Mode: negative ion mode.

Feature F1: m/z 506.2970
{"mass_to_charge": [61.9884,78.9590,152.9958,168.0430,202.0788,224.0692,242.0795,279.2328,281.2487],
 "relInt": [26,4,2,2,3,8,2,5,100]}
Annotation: Ranked ion formulas (unconfirmed): C24H44NO10- (score 0.84, explains 88%). If C24H44NO10-: fragments: 281.2487 C18H33O2-, 279.2328 C18H31O2-. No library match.

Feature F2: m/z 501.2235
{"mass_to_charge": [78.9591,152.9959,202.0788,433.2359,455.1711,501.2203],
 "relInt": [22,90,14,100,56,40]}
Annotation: Tentatively the lipid LPA 18:2 (C21H39O7P, [M-H+HCOONa]-). This ion alone may not settle the call. Confidence 0.77.
Fragment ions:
- m/z 78.9591 O3P-
- m/z 433.2359 C21H38O7P- (loss of CHNaO2)
- m/z 501.2203 C22H39NaO9P- precursor

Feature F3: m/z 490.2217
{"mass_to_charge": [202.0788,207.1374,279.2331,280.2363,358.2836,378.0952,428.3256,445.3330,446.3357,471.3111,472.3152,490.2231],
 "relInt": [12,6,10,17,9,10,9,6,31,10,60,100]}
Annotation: Composition C32H29N2O3-; not identified further. What was isolated is the M+1 isotope of that ion.

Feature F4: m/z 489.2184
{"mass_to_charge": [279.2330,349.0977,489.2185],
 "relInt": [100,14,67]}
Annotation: Composition C32H29N2O3-; not identified further. This scan alone may not settle the call. Much of the strong signal is not assigned to this ion.

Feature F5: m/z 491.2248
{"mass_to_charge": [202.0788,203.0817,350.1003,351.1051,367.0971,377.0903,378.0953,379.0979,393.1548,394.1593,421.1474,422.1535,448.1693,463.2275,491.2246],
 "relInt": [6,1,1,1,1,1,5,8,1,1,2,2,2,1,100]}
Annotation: Tentative composition C32H29N2O3-. What was isolated is the M+2 isotope of that ion.

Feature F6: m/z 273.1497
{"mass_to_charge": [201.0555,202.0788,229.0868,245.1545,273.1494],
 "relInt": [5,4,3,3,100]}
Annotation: [M-H]- of C17H22O3; best candidate, uncertain: CCC(C)C=C(C)C=Cc1cc(O)c(C)c(O)c1C=O. Confidence 0.51.
Fragment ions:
- m/z 201.0555 C12H9O3- (loss of C5H12)
- m/z 229.0868 C14H13O3- (loss of C3H8)
- m/z 245.1545 C16H21O2- (loss of CO)
- m/z 273.1494 C17H21O3- precursor
Chance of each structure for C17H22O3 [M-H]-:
- CCC(C)C=C(C)C=Cc1cc(O)c(C)c(O)c1C=O, p=0.51
- something else, p=0.49

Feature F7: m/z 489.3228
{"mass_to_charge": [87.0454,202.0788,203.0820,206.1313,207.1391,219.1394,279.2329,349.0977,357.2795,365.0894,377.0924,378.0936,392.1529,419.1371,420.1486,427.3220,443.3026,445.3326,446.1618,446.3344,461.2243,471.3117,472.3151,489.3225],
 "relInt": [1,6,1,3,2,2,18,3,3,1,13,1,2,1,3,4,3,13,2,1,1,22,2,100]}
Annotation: Tentative composition C29H45O6-. Confidence 0.64.
Fragment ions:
- m/z 87.0454 C4H7O2-
- m/z 206.1313 C13H18O2-•
- m/z 207.1391 C13H19O2-
- m/z 219.1394 C14H19O2-
- m/z 279.2329 C18H31O2-
- m/z 357.2795 C24H37O2-
- m/z 427.3220 C28H43O3- (loss of CH2O3)
- m/z 445.3326 C28H45O4- (loss of CO2)
- m/z 471.3117 C29H43O5- (loss of H2O)
- m/z 489.3225 C29H45O6- precursor

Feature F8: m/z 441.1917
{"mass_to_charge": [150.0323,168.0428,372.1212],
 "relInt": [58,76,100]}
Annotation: Tentative composition C25H29O7-. Confidence 0.89.
Fragment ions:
- m/z 150.0323 C8H6O3-•
- m/z 168.0428 C8H8O4-•
- m/z 372.1212 C20H20O7-•

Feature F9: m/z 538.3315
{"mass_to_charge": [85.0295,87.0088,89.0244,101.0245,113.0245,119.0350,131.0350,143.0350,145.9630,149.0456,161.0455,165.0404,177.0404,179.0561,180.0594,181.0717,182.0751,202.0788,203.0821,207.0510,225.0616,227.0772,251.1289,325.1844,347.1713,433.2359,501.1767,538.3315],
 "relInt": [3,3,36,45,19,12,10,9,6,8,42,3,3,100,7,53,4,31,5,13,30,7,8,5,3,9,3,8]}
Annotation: Tentative composition C26H49O11-. What was isolated is the M+1 isotope of that ion. Confidence 0.77.

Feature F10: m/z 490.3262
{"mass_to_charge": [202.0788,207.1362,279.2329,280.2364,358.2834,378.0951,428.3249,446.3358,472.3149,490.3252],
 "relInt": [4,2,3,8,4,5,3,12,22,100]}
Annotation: Precursor loses H2O to 472.3149, CO2 to 446.3358, C5H8O4 to 358.2834. No formula scored well. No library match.

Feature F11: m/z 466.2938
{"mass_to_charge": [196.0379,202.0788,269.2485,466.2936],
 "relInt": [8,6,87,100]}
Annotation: Likely the lipid LPE 17:0 (C22H46NO7P, [M-H]-). Confidence 0.82.
Fragment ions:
- m/z 196.0379 C5H11NO5P-
- m/z 269.2485 C17H33O2-
- m/z 466.2936 C22H45NO7P- precursor

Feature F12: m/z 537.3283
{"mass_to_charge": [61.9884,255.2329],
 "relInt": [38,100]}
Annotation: Composition C26H49O11-; not identified further. This scan alone may not settle the call. Confidence 0.97.
Fragment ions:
- m/z 255.2329 C16H31O2-

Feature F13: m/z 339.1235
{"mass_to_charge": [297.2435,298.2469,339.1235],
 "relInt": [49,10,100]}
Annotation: Composition C20H19O5-; not identified further. This scan alone may not settle the call.

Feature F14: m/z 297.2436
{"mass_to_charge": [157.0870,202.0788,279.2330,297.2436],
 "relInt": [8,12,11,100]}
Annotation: Composition C18H33O3-; not identified further. Confidence 1.00.
Fragment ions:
- m/z 157.0870 C8H13O3-
- m/z 279.2330 C18H31O2- (loss of H2O)
- m/z 297.2436 C18H33O3- precursor

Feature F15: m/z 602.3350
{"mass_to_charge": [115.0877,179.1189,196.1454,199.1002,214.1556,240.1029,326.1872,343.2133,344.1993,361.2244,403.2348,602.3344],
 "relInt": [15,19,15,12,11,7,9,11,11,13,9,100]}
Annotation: Ion C34H44N5O5-, likely [M-H]- of C34H45N5O5; structure open. Class: Carboxylic acids and derivatives. Confidence 0.81.
Fragment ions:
- m/z 115.0877 C5H11N2O-
- m/z 179.1189 C10H15N2O-
- m/z 196.1454 C10H18N3O-
- m/z 199.1002 C13H13NO-•
- m/z 214.1556 C10H20N3O2-
- m/z 240.1029 C15H14NO2-
- m/z 326.1872 C19H24N3O2-
- m/z 343.2133 C19H27N4O2-
- m/z 344.1993 C21H28O4-•
- m/z 361.2244 C19H29N4O3-
- m/z 403.2348 C21H31N4O4-
- m/z 602.3344 C34H44N5O5- precursor
Chance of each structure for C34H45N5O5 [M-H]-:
- Nidulanin A, C=CC(C)(C)Nc1ccccc1C(=O)CC1NC(=O)C(C(C)C)NC(=O)C(C(C)C)NC(=O)C(Cc2ccccc2)NC1=O, p=0.35
- something else, p=0.65

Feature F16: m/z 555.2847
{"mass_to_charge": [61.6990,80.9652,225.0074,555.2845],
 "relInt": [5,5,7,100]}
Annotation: Ion C25H47O11S-, likely [M-H]- of C25H48O11S; structure open. Class: Glycerolipids. This scan alone may not settle the call. Confidence 0.91.
Fragment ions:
- m/z 80.9652 HO3S-
- m/z 225.0074 C6H9O7S-
- m/z 555.2845 C25H47O11S- precursor

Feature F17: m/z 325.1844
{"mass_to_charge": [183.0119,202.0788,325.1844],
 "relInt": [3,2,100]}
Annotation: Tentatively 4-dodecan-3-ylbenzenesulfonic acid, CCCCCCCCCC(CC)c1ccc(S(=O)(=O)O)cc1 or a related isomer (C18H30O3S, [M-H]-). Class: Benzene and substituted derivatives. Confidence 0.51.
Fragment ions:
- m/z 183.0119 C8H7O3S-
- m/z 325.1844 C18H29O3S- precursor
Chance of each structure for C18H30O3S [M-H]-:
- 4-dodecan-3-ylbenzenesulfonic acid, CCCCCCCCCC(CC)c1ccc(S(=O)(=O)O)cc1, p=0.10
- Dodecylbenzenesulfonic acid, CCCCCCCCCCCCc1ccc(S(=O)(=O)O)cc1, p=0.08
- 2-dodecylbenzenesulfonic acid, CCCCCCCCCCCCc1ccccc1S(=O)(=O)O, p=0.07
- 4-dodecan-4-ylbenzenesulfonic acid, CCCCCCCCC(CCC)c1ccc(S(=O)(=O)O)cc1, p=0.04
- 4-dodecan-6-ylbenzenesulfonic acid, CCCCCCC(CCCCC)c1ccc(S(=O)(=O)O)cc1, p=0.04
- something else, p=0.67

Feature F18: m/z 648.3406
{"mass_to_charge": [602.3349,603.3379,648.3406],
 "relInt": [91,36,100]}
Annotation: Tentative composition C35H46N5O7-. This ion alone may not settle the call. Confidence 0.79.
Fragment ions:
- m/z 602.3349 C34H44N5O5- (loss of CH2O2)
- m/z 648.3406 C35H46N5O7- precursor

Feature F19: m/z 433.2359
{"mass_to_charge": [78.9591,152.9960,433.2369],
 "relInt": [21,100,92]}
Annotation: Tentatively the lipid LPA 18:2 (C21H39O7P, [M-H]-). Confidence 0.85.
Fragment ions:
- m/z 78.9591 O3P-
- m/z 152.9960 C3H6O5P-
- m/z 433.2369 C21H38O7P- precursor
